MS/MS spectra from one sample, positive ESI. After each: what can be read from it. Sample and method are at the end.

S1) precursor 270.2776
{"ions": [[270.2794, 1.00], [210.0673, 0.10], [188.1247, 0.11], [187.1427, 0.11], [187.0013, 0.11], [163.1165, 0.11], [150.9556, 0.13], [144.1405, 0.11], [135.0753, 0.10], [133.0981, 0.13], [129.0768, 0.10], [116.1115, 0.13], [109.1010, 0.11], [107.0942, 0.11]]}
Best ion formula, uncertain: C17H36NO+. This scan alone may not settle the call. Some main peaks are unassigned, so the spectrum may be mixed. Retention time: 9.4 min.

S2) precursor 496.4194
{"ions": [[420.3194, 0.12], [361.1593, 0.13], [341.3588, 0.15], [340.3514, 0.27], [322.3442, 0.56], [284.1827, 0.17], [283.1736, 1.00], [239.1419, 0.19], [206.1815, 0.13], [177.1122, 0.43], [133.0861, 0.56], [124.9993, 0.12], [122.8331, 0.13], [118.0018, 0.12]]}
Likely formula C26H54O7 ([M+NH4]+, ion C26H58NO7+). Retention time: 9.1 min.

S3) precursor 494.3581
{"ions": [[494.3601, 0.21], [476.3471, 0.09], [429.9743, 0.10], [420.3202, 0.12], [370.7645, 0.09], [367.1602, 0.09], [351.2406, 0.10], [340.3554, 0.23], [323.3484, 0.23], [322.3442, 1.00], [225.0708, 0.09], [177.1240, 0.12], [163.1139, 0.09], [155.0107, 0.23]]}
Likely the lipid LPE O-20:1 (C25H52NO6P, [M+H]+). Estimated probability 0.74. Retention time: 9.0 min.
Peaks:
- 322.3442 C22H44N+ loss of C3H9O6P
- 340.3554 C22H46NO+ loss of C3H7O5P
- 420.3202 C22H47NO4P+ loss of C3H6O2
- 476.3471 C25H51NO5P+ loss of H2O
- 494.3601 precursor

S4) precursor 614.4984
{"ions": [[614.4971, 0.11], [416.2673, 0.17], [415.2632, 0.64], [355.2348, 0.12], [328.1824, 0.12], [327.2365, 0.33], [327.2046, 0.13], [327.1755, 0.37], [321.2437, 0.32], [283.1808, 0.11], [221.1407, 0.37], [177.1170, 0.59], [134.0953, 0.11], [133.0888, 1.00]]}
Low-mass fragments fit 134.0953 C9H12N+. Retention time: 8.2 min.

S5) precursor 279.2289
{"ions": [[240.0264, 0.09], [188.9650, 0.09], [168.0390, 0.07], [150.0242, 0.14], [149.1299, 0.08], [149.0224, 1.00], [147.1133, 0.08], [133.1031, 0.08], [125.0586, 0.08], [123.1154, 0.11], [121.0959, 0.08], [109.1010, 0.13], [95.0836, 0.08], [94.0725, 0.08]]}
Best ion formula, uncertain: C18H31O2+. This scan alone may not settle the call. Some main peaks are unassigned, so the spectrum may be mixed. Retention time: 8.9 min.

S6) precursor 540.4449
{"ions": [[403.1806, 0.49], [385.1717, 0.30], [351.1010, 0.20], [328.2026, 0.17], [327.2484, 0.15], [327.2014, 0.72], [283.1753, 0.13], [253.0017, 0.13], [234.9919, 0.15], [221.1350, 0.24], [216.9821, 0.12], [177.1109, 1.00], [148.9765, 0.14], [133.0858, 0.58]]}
Likely formula C28H58O8 ([M+NH4]+, ion C28H62NO8+). Some main peaks are unassigned, so the spectrum may be mixed. Retention time: 9.0 min.

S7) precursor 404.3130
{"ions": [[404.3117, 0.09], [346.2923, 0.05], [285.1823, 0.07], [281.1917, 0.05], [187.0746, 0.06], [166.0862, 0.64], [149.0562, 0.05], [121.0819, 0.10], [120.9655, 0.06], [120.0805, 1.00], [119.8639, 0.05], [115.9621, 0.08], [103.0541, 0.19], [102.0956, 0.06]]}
Likely Phe-C16:0, CCCCCCCCCCCCCCCC(=O)NC(Cc1ccccc1)C(=O)O or a close isomer (C25H41NO3, [M+H]+). Class: Carboxylic acids and derivatives. Estimated probability 0.74. Retention time: 10.1 min.
Peaks:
- 103.0541 C8H7+
- 120.0805 C8H10N+
- 166.0862 C9H12NO2+
- 187.0746 C12H11O2+
- 404.3117 precursor
Structure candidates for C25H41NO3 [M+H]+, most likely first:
- Phe-C16:0, CCCCCCCCCCCCCCCC(=O)NC(Cc1ccccc1)C(=O)O (0.45)
- other (0.55)

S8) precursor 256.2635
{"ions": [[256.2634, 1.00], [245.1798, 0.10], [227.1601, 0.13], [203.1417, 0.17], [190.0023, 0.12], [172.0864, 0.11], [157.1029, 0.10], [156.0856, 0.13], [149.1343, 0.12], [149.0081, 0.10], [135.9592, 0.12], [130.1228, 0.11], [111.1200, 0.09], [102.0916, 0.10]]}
Best ion formula, uncertain: C16H34NO+. Retention time: 8.9 min.

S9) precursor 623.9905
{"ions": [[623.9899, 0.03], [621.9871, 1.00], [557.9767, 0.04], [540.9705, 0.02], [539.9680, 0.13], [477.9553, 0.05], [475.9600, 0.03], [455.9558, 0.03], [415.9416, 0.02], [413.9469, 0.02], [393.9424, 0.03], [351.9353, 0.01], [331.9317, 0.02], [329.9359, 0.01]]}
Likely inorganic or metal-containing ion. Estimated probability 0.80. Retention time: 10.3 min.

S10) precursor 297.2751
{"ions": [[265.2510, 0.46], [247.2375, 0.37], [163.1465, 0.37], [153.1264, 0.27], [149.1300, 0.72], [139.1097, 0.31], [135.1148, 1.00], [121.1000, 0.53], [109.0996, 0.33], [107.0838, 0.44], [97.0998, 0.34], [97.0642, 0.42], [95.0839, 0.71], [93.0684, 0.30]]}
Tentatively the lipid FA 18:1 methyl ester (C19H36O2, [M+H]+). Estimated probability 0.55. Retention time: 9.6 min.
Peaks:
- 93.0684 C7H9+
- 95.0839 C7H11+
- 97.0642 C6H9O+
- 97.0998 C7H13+
- 107.0838 C8H11+ loss of C11H26O2
- 109.0996 C8H13+ loss of C11H24O2
- 121.1000 C9H13+ loss of C10H24O2
- 135.1148 C10H15+ loss of C9H22O2
- 153.1264 C10H17O+ loss of C9H20O
- 163.1465 C12H19+ loss of C7H18O2
- 265.2510 C18H33O+ loss of CH4O

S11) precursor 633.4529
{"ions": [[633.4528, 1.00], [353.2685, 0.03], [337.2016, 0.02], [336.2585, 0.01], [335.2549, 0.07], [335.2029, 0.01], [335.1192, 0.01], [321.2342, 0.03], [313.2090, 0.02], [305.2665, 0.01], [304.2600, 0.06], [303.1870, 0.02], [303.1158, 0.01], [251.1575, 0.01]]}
Best ion formula, uncertain: C32H66NaO10+. This ion alone may not settle the call. Retention time: 8.9 min.

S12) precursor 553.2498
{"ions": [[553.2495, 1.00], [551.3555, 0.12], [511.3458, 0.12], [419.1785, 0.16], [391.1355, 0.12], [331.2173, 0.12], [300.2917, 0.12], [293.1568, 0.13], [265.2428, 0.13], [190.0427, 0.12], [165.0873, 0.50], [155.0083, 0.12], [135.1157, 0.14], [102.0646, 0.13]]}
Low-mass fragments fit 135.1157 C10H15+, 102.0646 C3H8N3O+. Retention time: 10.6 min.

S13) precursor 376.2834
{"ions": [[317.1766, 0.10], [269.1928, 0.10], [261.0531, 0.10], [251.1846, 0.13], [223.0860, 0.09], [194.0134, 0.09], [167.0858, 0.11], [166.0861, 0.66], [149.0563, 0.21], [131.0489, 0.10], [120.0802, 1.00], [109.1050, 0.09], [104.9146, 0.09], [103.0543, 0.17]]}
Likely N-Tetradecanoylphenylalanine, CCCCCCCCCCCCCC(=O)NC(Cc1ccccc1)C(=O)O or a close isomer (C23H37NO3, [M+H]+). Class: Carboxylic acids and derivatives. Estimated probability 0.74. Retention time: 8.8 min.
Peaks:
- 103.0543 C8H7+
- 120.0802 C8H10N+
- 131.0489 C9H7O+
- 166.0861 C9H12NO2+
- 167.0858 C13H11+
Structure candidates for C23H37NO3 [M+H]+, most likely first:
- N-Tetradecanoylphenylalanine, CCCCCCCCCCCCCC(=O)NC(Cc1ccccc1)C(=O)O (0.45)
- other (0.55)

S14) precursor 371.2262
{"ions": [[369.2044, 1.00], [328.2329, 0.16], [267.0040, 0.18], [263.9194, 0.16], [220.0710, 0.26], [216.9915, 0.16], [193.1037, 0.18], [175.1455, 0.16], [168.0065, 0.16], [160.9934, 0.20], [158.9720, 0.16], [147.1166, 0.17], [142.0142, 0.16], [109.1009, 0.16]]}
Best ion formula, uncertain: C16H35O9+. Possibly formed in the source. Some main peaks are unassigned, so the spectrum may be mixed. Retention time: 9.0 min.

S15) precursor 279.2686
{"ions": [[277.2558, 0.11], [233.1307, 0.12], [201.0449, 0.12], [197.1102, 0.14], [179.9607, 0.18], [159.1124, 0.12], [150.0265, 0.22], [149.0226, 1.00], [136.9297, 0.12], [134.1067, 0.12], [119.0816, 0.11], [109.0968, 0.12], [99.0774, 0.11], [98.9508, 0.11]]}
No confident match or formula. Retention time: 8.4 min.

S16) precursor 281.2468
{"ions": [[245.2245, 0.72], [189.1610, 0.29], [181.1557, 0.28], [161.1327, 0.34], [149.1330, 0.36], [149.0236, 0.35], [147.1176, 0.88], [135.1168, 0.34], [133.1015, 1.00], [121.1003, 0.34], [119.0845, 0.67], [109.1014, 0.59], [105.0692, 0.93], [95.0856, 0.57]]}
Likely formula C18H32O2 ([M+H]+, ion C18H33O2+). Estimated probability 0.78. Retention time: 9.5 min.
Peaks:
- 95.0856 C7H11+ loss of C11H22O2
- 105.0692 C8H9+ loss of C10H24O2
- 109.1014 C8H13+ loss of C10H20O2
- 119.0845 C9H11+ loss of C9H22O2
- 121.1003 C9H13+ loss of C9H20O2
- 133.1015 C10H13+ loss of C8H20O2
- 135.1168 C10H15+ loss of C8H18O2
- 245.2245 C18H29+ loss of 2 H2O

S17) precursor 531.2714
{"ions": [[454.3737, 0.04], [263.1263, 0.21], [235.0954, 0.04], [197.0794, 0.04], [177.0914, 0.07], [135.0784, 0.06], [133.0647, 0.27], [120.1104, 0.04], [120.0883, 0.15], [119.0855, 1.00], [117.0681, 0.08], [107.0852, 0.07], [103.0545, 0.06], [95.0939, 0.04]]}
Low-mass fragments fit 119.0855 C9H11+, 107.0852 C8H11+, 103.0545 C8H7+. Retention time: 9.9 min.

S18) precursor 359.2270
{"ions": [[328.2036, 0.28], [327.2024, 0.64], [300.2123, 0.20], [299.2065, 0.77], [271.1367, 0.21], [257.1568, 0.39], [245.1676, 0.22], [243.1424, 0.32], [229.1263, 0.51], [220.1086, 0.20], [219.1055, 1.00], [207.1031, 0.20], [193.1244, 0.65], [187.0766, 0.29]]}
Precursor loses C2H4O2 to 299.2065. Retention time: 8.2 min.

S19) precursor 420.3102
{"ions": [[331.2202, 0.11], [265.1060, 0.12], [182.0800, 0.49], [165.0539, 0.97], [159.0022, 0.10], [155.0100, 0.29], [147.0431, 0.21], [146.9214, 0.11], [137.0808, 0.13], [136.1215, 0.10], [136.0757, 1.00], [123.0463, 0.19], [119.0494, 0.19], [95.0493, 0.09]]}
Likely Tyr-C16:0, CCCCCCCCCCCCCCCC(=O)NC(Cc1ccc(O)cc1)C(=O)O or a close isomer (C25H41NO4, [M+H]+). Class: Carboxylic acids and derivatives. Estimated probability 0.74. Retention time: 8.5 min.
Peaks:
- 95.0493 C6H7O+
- 119.0494 C8H7O+
- 136.0757 C8H10NO+
- 147.0431 C9H7O2+
- 165.0539 C9H9O3+
- 182.0800 C9H12NO3+
Structure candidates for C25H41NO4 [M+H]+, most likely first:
- Tyr-C16:0, CCCCCCCCCCCCCCCC(=O)NC(Cc1ccc(O)cc1)C(=O)O (0.34)
- other (0.66)

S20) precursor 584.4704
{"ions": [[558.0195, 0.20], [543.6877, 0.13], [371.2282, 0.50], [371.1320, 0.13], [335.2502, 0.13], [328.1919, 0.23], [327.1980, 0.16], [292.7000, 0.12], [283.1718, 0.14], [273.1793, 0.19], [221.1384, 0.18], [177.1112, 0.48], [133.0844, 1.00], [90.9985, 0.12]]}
[M+NH4]+ of C30H62O9; a weak lead is CCCCCCCCCCCCCCOCCOCCOCCOCCOCCOCCOCCOCCO or something close to it. Estimated probability 0.68. Retention time: 9.0 min.
Peaks:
- 133.0844 C6H13O3+
- 177.1112 C8H17O4+
- 221.1384 C10H21O5+
- 283.1718 C12H27O7+
- 327.1980 C14H31O8+
- 371.2282 C16H35O9+
Structure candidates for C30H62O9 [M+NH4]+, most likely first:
- CCCCCCCCCCCCCCOCCOCCOCCOCCOCCOCCOCCOCCO (0.68)
- other (0.32)

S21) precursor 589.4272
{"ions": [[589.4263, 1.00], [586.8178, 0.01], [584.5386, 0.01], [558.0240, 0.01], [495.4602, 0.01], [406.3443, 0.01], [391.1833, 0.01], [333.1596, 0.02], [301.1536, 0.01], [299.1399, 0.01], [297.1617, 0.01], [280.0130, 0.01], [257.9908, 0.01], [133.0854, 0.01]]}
Best ion formula, uncertain: C30H62NaO9+. This ion alone may not settle the call. Retention time: 9.0 min.

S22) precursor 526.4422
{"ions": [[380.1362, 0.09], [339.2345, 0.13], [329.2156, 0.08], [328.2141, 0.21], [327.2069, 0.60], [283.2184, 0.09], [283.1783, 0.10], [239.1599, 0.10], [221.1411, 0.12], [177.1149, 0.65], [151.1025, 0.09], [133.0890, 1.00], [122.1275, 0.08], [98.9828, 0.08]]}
No annotation. Retention time: 8.3 min.

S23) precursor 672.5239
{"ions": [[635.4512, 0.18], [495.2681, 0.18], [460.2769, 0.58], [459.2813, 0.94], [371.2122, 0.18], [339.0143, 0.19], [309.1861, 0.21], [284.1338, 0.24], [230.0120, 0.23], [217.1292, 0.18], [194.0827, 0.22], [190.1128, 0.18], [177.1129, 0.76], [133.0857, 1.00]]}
Best ion formula, uncertain: C34H74NO11+. Retention time: 8.9 min.

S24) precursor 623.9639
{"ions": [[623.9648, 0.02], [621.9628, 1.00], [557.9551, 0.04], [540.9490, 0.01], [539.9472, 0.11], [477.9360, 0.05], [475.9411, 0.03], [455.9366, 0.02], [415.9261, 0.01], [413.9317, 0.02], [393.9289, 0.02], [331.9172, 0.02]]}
Likely inorganic or metal-containing ion. Estimated probability 0.80. Retention time: 10.3 min.

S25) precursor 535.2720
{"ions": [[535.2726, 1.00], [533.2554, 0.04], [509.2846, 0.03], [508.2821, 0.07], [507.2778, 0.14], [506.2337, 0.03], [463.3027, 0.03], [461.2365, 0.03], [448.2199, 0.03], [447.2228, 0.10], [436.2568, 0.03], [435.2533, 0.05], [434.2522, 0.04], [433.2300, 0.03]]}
Precursor loses CO to 507.2778. Retention time: 10.4 min.

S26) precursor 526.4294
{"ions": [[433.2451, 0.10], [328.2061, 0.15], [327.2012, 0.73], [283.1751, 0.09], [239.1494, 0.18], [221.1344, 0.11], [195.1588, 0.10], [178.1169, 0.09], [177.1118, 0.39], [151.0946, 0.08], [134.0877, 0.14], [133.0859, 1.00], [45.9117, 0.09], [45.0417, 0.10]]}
Best ion formula, uncertain: C27H60NO8+. Estimated probability 0.53. Retention time: 8.3 min.
Peaks:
- 151.0946 C6H15O4+
- 283.1751 C12H27O7+
- 327.2012 C14H31O8+ loss of C13H29N

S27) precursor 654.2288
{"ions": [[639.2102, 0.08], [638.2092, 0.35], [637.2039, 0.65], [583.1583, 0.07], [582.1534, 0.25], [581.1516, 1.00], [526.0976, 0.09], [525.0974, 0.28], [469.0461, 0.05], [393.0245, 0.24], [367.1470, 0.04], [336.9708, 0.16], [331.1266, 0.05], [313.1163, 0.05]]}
Tentative formulas, best first: C32H36N3O12+, score 0.26. Retention time: 10.2 min.

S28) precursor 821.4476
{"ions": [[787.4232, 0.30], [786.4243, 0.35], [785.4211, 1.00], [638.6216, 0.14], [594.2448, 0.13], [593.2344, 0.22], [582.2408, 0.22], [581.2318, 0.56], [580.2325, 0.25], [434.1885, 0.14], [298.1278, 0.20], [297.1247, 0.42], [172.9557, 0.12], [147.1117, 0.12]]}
Precursor loses 2 H2O to 785.4211. Low-mass fragments fit 147.1117 C6H15N2O2+. Retention time: 8.7 min.

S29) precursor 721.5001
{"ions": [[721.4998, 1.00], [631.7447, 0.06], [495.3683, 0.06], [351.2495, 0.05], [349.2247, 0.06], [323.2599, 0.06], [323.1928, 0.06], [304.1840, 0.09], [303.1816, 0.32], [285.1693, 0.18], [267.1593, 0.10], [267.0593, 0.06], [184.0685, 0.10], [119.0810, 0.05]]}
Tentative formulas, best first: C40H69N2O9+, score 0.10. Retention time: 8.9 min.

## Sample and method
Species: Homo sapiens
Acquired on: maXis
Preparation in this study: C18 reversed-phase LC-MS/MS, positive polarity, maXis instrument.
Material: stool
Clinical group: inflammatory bowel disease
Method: C18 LC-MS/MS, positive mode, maXis
Study: IBD Biobank Stool Samples - C18-LC-MS/MS Positive Polarity
Keywords: Human, IBD, Stool
Repository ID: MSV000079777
